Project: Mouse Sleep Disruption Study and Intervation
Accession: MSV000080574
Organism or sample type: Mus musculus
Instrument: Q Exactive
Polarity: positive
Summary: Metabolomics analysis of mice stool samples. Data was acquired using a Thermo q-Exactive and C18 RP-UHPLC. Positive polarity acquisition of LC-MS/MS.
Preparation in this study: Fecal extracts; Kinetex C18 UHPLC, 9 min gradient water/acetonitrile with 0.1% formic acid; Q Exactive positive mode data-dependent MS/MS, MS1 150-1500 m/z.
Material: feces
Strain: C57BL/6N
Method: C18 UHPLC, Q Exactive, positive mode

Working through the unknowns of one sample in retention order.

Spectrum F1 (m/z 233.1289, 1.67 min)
strong (>30%): 84.0808 [C5H10N+] 86.0964 [C5H12N+] 146.1174 233.1282 [C13H17N2O2+ (precursor)]
medium (5-30%): 60.0448 [C2H6NO+] 70.0654 [C4H8N+] 84.9596 88.0213 104.0705 [C4H10NO2+] 116.0704 [C5H10NO2+] 133.0756 [C8H9N2+] 134.0964 [C9H12N+] 158.0987 173.1282 210.9501
weak (<5%): 55.0546 [C4H7+] 133.0663 186.0757 186.0911 [C12H12NO+] 188.0714 [C11H10NO2+] 190.1209 216.1217
Annotation?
Ion C13H17N2O2+, likely [M+H]+ of C13H16N2O2; structure open. This scan alone may not settle the call.

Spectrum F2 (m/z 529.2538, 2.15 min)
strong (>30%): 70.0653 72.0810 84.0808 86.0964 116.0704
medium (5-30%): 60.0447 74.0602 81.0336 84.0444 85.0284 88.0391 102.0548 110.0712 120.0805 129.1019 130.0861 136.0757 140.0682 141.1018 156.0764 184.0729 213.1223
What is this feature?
Fragments with one fitting formula: 156.0764 C6H10N3O2+, 120.0805 C8H10N+, 116.0704 C5H10NO2+, 102.0548 C4H8NO2+, 88.0391 C3H6NO2+, 86.0964 C5H12N+, 85.0284 C4H5O2+, 84.0808 C5H10N+, 84.0444 C4H6NO+, 81.0336 C5H5O+, 74.0602 C3H8NO+, 72.0810 C4H10N+, 70.0653 C4H8N+, 60.0447 C2H6NO+. Formula: undetermined. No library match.

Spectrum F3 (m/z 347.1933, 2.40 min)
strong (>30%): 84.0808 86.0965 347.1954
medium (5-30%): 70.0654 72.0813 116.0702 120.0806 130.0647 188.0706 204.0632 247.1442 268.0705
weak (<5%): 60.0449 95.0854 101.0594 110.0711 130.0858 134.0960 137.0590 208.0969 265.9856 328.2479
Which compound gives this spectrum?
Fragments with one fitting formula: 134.0960 C9H12N+, 130.0647 C9H8N+, 120.0806 C8H10N+, 116.0702 C5H10NO2+, 95.0854 C7H11+, 86.0965 C5H12N+, 84.0808 C5H10N+, 72.0813 C4H10N+, 70.0654 C4H8N+, 60.0449 C2H6NO+. Formula: undetermined. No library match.
